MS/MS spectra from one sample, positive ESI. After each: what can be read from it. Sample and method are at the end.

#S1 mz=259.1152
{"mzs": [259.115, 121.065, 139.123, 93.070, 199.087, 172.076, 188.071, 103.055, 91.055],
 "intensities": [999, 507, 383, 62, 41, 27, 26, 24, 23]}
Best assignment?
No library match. No confident formula. Low-mass fragments fit 139.123 C8H15N2+, 121.065 C8H9O+, 93.070 C7H9+. Elutes at 489 s.

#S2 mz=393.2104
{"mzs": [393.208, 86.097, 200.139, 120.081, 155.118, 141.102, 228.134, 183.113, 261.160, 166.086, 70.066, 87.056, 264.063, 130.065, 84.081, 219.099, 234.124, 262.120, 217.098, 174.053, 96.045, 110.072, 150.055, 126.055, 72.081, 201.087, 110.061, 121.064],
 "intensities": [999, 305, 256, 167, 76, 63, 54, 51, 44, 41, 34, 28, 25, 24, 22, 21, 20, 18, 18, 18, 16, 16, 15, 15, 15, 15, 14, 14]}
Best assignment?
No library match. No confident formula. Low-mass fragments fit 155.118 C8H15N2O+, 150.055 C8H8NO2+, 141.102 C7H13N2O+, 130.065 C9H8N+, 120.081 C8H10N+, 110.072 C5H8N3+, 87.056 C3H7N2O+, 86.097 C5H12N+, 84.081 C5H10N+. Often a marker: 120.081 (phenylalanine immonium), 86.097 (leucine or isoleucine immonium); isomers are possible. Elutes at 487 s.

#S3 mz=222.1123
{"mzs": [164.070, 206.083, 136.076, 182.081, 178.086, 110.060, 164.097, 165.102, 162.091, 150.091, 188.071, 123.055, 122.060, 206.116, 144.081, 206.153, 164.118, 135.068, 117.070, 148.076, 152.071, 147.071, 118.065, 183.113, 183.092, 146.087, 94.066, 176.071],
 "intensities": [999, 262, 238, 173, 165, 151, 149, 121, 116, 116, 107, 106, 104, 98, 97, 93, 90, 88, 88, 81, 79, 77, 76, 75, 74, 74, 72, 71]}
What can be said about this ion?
Likely formula C12H15NO3 ([M+H]+, ion C12H16NO3+). Estimated probability 0.84. Elutes at 485 s.
Fragment ions: 94.066 = C6H8N+; 110.060 = C6H8NO+; 117.070 = C9H9+; 118.065 = C8H8N+; 122.060 = C7H8NO+; 136.076 = C8H10NO+ (C4H6O2 lost); 144.081 = C10H10N+ (C2H6O3 lost); 148.076 = C9H10NO+ (C3H6O2 lost); 150.091 = C9H12NO+ (C3H4O2 lost); 152.071 = C8H10NO2+ (C4H6O lost); 162.091 = C10H12NO+ (C2H4O2 lost); 164.070 = C9H10NO2+ (C3H6O lost); 176.071 = C10H10NO2+ (C2H6O lost); 178.086 = C10H12NO2+ (C2H4O lost); 182.081 = C9H12NO3+ (C3H4 lost); 188.071 = C11H10NO2+ (CH6O lost)

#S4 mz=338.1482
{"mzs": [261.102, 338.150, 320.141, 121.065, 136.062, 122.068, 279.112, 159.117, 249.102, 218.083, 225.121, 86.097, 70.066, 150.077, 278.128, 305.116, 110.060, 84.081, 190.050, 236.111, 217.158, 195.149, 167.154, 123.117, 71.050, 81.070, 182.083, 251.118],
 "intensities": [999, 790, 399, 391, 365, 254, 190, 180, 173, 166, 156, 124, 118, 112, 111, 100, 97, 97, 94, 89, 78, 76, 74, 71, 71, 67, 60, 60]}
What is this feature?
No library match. No confident formula. Losses from the precursor: C2H4O2 to 278.128. Low-mass fragments fit 167.154 C10H19N2+, 159.117 C12H15+, 150.077 C6H8N5+, 136.062 C5H6N5+, 123.117 C9H15+, 121.065 C8H9O+, 110.060 C6H8NO+, 86.097 C5H12N+, 81.070 C6H9+. Often a marker: 136.062 (protonated adenine); isomers are possible. Elutes at 481 s.

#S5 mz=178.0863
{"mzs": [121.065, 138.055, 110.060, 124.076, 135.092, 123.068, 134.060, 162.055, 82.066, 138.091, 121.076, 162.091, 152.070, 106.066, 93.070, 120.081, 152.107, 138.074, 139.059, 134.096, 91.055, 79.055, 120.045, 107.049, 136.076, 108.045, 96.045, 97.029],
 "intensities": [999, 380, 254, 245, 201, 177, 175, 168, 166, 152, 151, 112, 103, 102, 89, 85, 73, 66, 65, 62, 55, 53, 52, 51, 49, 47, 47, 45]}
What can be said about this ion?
Tentatively N-Acetyldopamine, CC(=O)NCCc1ccc(O)c(O)c1 or a related isomer (C10H13NO3, [M+H-H2O]+). Estimated probability 0.51. Elutes at 494 s.
Possible structures for C10H13NO3 [M+H-H2O]+ (probability): 0.31 N-Acetyldopamine, CC(=O)NCCc1ccc(O)c(O)c1; 0.03 2-hydroxy-N-[2-(4-hydroxyphenyl)ethyl]acetamide, O=C(CO)NCCc1ccc(O)cc1 (in silico); 0.66 none of these
Fragment ions: 79.055 = C6H7+ (C4H5NO2 lost); 82.066 = C5H8N+ (C5H4O2 lost); 91.055 = C7H7+ (C3H5NO2 lost); 93.070 = C7H9+ (C3H3NO2 lost); 96.045 = C5H6NO+ (C5H6O lost); 97.029 = C5H5O2+ (C5H7N lost); 106.066 = C7H8N+ (C3H4O2 lost); 107.049 = C7H7O+ (C3H5NO lost); 108.045 = C6H6NO+ (C4H6O lost); 110.060 = C6H8NO+ (C4H4O lost); 120.045 = C7H6NO+ (C3H6O lost); 120.081 = C8H10N+ (C2H2O2 lost); 121.065 = C8H9O+ (C2H3NO lost); 124.076 = C7H10NO+ (C3H2O lost); 134.060 = C8H8NO+ (C2H4O lost); 134.096 = C9H12N+ (CO2 lost); 136.076 = C8H10NO+ (C2H2O lost); 138.055 = C7H8NO2+ (C3H4 lost); 152.070 = C8H10NO2+ (C2H2 lost); 162.055 = C9H8NO2+ (CH4 lost)

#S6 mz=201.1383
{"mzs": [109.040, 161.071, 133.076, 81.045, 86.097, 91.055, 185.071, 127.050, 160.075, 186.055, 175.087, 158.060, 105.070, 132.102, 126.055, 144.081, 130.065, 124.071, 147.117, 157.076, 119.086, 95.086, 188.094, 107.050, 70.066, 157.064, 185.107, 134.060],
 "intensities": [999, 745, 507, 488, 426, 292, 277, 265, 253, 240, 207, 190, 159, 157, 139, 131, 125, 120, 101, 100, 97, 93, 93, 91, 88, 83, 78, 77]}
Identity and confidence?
Tentative composition C13H17N2+. This spectrum alone may not be enough to confirm it. Some main peaks are unassigned, so the spectrum may be mixed. Elutes at 492 s.

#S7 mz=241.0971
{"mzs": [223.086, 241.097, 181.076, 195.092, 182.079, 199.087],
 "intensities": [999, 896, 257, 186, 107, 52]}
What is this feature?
Tentatively O=C(O)CCc1nccc2c1[nH]c1ccccc12 (C14H12N2O2, [M+H]+). Likely class: Harmala alkaloids. Estimated probability 0.52. Elutes at 485 s.
Possible structures for C14H12N2O2 [M+H]+ (probability): 0.52 O=C(O)CCc1nccc2c1[nH]c1ccccc12; 0.08 3-(1H-perimidin-2-yl)propanoic acid, O=C(O)CCC1=Nc2cccc3cccc(c23)N1; 0.40 none of these
Fragment ions: 181.076 = C12H9N2+ (C2H4O2 lost); 195.092 = C13H11N2+ (CH2O2 lost); 199.087 = C12H11N2O+ (C2H2O lost); 223.086 = C14H11N2O+ (H2O lost); 241.097 = precursor

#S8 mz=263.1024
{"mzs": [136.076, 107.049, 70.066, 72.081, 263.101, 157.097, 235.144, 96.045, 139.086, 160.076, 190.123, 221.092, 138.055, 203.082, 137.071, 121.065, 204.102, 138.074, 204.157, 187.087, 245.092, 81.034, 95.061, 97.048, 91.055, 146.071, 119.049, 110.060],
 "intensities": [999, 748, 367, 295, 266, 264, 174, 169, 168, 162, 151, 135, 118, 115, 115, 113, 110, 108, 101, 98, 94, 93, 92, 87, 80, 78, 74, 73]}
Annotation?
Likely formula C13H14N2O4 ([M+H]+, ion C13H15N2O4+). Estimated probability 0.84. Elutes at 495 s.
Fragment ions: 70.066 = C4H8N+; 72.081 = C4H10N+; 81.034 = C5H5O+; 91.055 = C7H7+; 95.061 = C5H7N2+; 96.045 = C5H6NO+; 107.049 = C7H7O+; 110.060 = C6H8NO+; 119.049 = C8H7O+; 121.065 = C8H9O+; 136.076 = C8H10NO+; 137.071 = C7H9N2O+; 138.055 = C7H8NO2+; 139.086 = C7H11N2O+; 160.076 = C10H10NO+; 187.087 = C11H11N2O+ (C2H4O3 lost); 203.082 = C11H11N2O2+ (C2H4O2 lost); 204.102 = C12H14NO2+ (CHNO2 lost); 221.092 = C11H13N2O3+ (C2H2O lost); 245.092 = C13H13N2O3+ (H2O lost); 263.101 = precursor

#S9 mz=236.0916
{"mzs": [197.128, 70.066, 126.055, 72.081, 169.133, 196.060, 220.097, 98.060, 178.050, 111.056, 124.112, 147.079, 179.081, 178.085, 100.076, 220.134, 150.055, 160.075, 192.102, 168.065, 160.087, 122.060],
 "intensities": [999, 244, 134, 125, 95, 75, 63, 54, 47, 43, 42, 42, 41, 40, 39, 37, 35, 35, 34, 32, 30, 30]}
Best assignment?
Tentative composition C12H14NO4+. Some main peaks are unassigned, so the spectrum may be mixed. Elutes at 482 s.

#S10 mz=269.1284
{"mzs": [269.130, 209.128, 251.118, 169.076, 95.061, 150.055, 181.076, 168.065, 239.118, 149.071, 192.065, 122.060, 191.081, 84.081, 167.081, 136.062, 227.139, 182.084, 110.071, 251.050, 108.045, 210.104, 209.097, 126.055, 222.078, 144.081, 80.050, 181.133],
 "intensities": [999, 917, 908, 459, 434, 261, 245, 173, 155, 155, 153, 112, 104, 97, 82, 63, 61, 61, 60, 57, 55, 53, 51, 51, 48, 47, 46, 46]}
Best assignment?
Tentative composition C16H17N2O2+. This spectrum alone may not be enough to confirm it. Estimated probability 0.58. Elutes at 480 s.
Fragment ions: 80.050 = C5H6N+; 84.081 = C5H10N+; 95.061 = C5H7N2+; 108.045 = C6H6NO+; 122.060 = C7H8NO+; 126.055 = C6H8NO2+; 144.081 = C10H10N+; 149.071 = C8H9N2O+; 150.055 = C8H8NO2+; 167.081 = C8H11N2O2+; 169.076 = C11H9N2+; 181.076 = C12H9N2+ (C4H8O2 lost); 191.081 = C10H11N2O2+ (C6H6 lost); 209.097 = C15H13O+ (CH4N2O lost); 239.118 = C15H15N2O+ (CH2O lost); 251.118 = C16H15N2O+ (H2O lost); 269.130 = precursor

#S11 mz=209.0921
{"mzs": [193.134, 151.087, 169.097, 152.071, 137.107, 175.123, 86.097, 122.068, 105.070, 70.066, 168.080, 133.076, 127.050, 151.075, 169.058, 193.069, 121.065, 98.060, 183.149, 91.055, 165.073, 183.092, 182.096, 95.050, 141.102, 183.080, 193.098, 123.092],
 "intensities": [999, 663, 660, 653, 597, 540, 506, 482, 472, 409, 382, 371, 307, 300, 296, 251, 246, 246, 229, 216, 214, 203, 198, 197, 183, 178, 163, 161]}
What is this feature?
Tentative composition C10H13N2O3+. This ion alone may not settle the call. Estimated probability 0.78. Elutes at 493 s.
Fragment ions: 70.066 = C4H8N+; 91.055 = C7H7+; 95.050 = C6H7O+; 98.060 = C5H8NO+; 105.070 = C8H9+; 121.065 = C8H9O+ (C2H4N2O2 lost); 123.092 = C7H11N2+ (C3H2O3 lost); 127.050 = C5H7N2O2+ (C5H6O lost); 133.076 = C8H9N2+ (C2H4O3 lost); 137.107 = C8H13N2+ (C2O3 lost); 151.075 = C9H11O2+ (CH2N2O lost); 151.087 = C8H11N2O+ (C2H2O2 lost); 152.071 = C8H10NO2+ (C2H3NO lost)

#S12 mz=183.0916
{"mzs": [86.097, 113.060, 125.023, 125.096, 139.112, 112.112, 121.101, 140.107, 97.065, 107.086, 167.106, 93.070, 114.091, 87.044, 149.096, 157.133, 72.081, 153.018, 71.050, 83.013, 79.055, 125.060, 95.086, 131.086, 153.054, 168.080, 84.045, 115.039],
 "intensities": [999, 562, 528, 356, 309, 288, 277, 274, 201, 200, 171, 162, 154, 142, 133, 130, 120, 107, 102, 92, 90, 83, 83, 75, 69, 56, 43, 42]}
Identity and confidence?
Tentative composition C12H11N2+. This spectrum alone may not be enough to confirm it. Some main peaks are unassigned, so the spectrum may be mixed. Elutes at 484 s.

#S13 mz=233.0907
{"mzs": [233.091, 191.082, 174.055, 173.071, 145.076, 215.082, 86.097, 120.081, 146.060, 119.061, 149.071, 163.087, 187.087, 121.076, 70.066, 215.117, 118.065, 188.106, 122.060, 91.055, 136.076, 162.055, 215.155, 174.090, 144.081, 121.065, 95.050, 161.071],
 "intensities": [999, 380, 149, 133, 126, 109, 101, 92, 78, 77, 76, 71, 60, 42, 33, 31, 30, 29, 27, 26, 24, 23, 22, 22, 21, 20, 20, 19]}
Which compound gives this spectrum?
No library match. No confident formula. Losses from the precursor: C2H2O to 191.082, CH2O2 to 187.087, C2H4O2 to 173.071. Low-mass fragments fit 145.076 C9H9N2+, 144.081 C10H10N+, 136.076 C8H10NO+, 122.060 C7H8NO+, 121.076 C7H9N2+, 121.065 C8H9O+, 120.081 C8H10N+, 119.061 C7H7N2+, 118.065 C8H8N+, 95.050 C6H7O+, 91.055 C7H7+, 86.097 C5H12N+. Often a marker: 120.081 (phenylalanine immonium), 86.097 (leucine or isoleucine immonium); isomers are possible. Elutes at 489 s.

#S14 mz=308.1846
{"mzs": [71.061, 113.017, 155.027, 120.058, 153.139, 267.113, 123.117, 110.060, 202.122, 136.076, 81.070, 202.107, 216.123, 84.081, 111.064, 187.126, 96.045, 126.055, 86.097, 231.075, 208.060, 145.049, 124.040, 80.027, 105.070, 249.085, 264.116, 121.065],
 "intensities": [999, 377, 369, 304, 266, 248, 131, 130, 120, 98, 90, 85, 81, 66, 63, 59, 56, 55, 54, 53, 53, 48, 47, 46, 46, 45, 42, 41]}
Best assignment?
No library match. No confident formula. Low-mass fragments fit 153.139 C9H17N2+, 136.076 C8H10NO+, 126.055 C6H8NO2+, 123.117 C9H15+, 110.060 C6H8NO+, 96.045 C5H6NO+, 86.097 C5H12N+, 84.081 C5H10N+, 81.070 C6H9+. Elutes at 483 s.

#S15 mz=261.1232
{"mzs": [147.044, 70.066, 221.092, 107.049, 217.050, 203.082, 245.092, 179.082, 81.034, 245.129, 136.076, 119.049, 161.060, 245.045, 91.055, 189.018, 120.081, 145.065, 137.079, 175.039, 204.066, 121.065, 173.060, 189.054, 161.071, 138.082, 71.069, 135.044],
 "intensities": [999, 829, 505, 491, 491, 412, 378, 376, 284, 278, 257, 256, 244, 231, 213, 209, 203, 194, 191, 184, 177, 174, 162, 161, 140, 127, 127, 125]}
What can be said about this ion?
Tentatively cyclo(tyrosyl-prolyl), O=C1NC(Cc2ccc(O)cc2)C(=O)N2CCCC12 or a related isomer (C14H16N2O3, [M+H]+). Estimated probability 0.55. Elutes at 489 s.
Possible structures for C14H16N2O3 [M+H]+ (probability): 0.34 cyclo(tyrosyl-prolyl), O=C1NC(Cc2ccc(O)cc2)C(=O)N2CCCC12; 0.66 none of these
Fragment ions: 70.066 = C4H8N+; 81.034 = C5H5O+; 91.055 = C7H7+; 107.049 = C7H7O+; 119.049 = C8H7O+; 120.081 = C8H10N+; 121.065 = C8H9O+; 135.044 = C8H7O2+; 136.076 = C8H10NO+; 145.065 = C10H9O+; 147.044 = C9H7O2+; 161.060 = C10H9O2+; 161.071 = C9H9N2O+; 173.060 = C11H9O2+ (C3H8N2O lost); 175.039 = C10H7O3+ (C4H10N2 lost); 179.082 = C9H11N2O2+ (C5H6O lost); 189.054 = C11H9O3+ (C3H8N2 lost); 203.082 = C11H11N2O2+ (C3H6O lost); 204.066 = C11H10NO3+ (C3H7N lost); 221.092 = C11H13N2O3+ (C3H4 lost); 245.092 = C13H13N2O3+ (CH4 lost)

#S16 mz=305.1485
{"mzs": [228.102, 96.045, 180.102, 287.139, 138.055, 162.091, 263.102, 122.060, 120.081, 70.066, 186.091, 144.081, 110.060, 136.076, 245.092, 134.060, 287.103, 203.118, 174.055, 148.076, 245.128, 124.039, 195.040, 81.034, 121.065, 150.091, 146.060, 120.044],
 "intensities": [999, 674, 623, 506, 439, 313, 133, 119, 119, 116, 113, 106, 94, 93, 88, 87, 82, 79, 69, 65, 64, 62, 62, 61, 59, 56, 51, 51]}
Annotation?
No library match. Tentative formulas, best first: C16H21N2O4+ 0.72. If right, neutral C16H20N2O4, [M+H]+. If C16H21N2O4+: assigned ions: 287.139 C16H19N2O3+, 245.128 C14H17N2O2+, 245.092 C13H13N2O3+, 228.102 C14H14NO2+, 203.118 C12H15N2O+, 195.040 C8H7N2O4+, 186.091 C12H12NO+, 180.102 C10H14NO2+, 174.055 C10H8NO2+, 162.091 C10H12NO+, 150.091 C9H12NO+, 148.076 C9H10NO+, 146.060 C9H8NO+, 144.081 C10H10N+, 138.055 C7H8NO2+, 136.076 C8H10NO+, 134.060 C8H8NO+, 124.039 C6H6NO2+, 122.060 C7H8NO+, 121.065 C8H9O+, 120.081 C8H10N+, 120.044 C7H6NO+, 110.060 C6H8NO+, 96.045 C5H6NO+, 81.034 C5H5O+, 70.066 C4H8N+. Losses from the precursor: H2O to 287.139, C3H6 to 263.102. Elutes at 485 s.

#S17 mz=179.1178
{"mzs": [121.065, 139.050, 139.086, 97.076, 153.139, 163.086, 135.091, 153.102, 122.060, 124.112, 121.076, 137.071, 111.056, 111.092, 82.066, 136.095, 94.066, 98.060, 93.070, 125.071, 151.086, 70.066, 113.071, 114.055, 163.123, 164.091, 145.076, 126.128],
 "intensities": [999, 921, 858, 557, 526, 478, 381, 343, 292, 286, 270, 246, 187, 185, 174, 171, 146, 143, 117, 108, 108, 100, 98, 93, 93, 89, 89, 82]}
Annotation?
Tentative composition C10H15N2O+. Estimated probability 0.63. Elutes at 486 s.
Fragment ions: 70.066 = C4H8N+; 82.066 = C5H8N+ (C5H7NO lost); 93.070 = C7H9+ (C3H6N2O lost); 94.066 = C6H8N+ (C4H7NO lost); 97.076 = C5H9N2+ (C5H6O lost); 98.060 = C5H8NO+ (C5H7N lost); 111.056 = C5H7N2O+ (C5H8 lost); 111.092 = C6H11N2+ (C4H4O lost); 113.071 = C5H9N2O+ (C5H6 lost); 121.065 = C8H9O+ (C2H6N2 lost); 121.076 = C7H9N2+ (C3H6O lost); 122.060 = C7H8NO+ (C3H7N lost); 124.112 = C8H14N+ (C2HNO lost); 125.071 = C6H9N2O+ (C4H6 lost); 135.091 = C8H11N2+ (C2H4O lost); 137.071 = C7H9N2O+ (C3H6 lost); 139.086 = C7H11N2O+ (C3H4 lost); 145.076 = C9H9N2+ (CH6O lost); 151.086 = C8H11N2O+ (C2H4 lost); 153.102 = C8H13N2O+ (C2H2 lost); 163.086 = C9H11N2O+ (CH4 lost)

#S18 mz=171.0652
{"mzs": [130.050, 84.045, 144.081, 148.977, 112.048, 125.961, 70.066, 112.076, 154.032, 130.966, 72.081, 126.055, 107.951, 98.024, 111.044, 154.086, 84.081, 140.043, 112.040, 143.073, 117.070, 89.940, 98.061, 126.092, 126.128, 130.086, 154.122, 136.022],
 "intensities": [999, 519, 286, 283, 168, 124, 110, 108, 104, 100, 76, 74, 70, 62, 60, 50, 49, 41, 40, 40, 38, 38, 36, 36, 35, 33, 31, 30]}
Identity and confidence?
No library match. No confident formula. Low-mass fragments fit 130.050 C5H8NO3+, 126.055 C6H8NO2+, 111.044 C6H7O2+, 98.024 C4H4NO2+. Elutes at 488 s.

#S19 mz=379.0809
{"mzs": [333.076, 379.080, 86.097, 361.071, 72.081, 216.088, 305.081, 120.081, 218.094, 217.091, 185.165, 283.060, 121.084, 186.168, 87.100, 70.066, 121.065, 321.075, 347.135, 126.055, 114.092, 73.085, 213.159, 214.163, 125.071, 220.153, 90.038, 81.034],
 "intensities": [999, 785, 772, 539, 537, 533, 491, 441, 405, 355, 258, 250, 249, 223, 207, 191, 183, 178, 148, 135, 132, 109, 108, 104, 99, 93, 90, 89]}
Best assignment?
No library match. No confident formula. Losses from the precursor: H2O to 361.071, CH2O2 to 333.076, C2H2O3 to 305.081. Low-mass fragments fit 126.055 C6H8NO2+, 125.071 C6H9N2O+, 121.065 C8H9O+, 120.081 C8H10N+, 114.092 C6H12NO+, 86.097 C5H12N+, 81.034 C5H5O+. Often a marker: 120.081 (phenylalanine immonium), 86.097 (leucine or isoleucine immonium); isomers are possible. Elutes at 496 s.

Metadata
Acquired on: Q Exactive
Extract: methanol
Run type: medium control
Medium: YMS
Data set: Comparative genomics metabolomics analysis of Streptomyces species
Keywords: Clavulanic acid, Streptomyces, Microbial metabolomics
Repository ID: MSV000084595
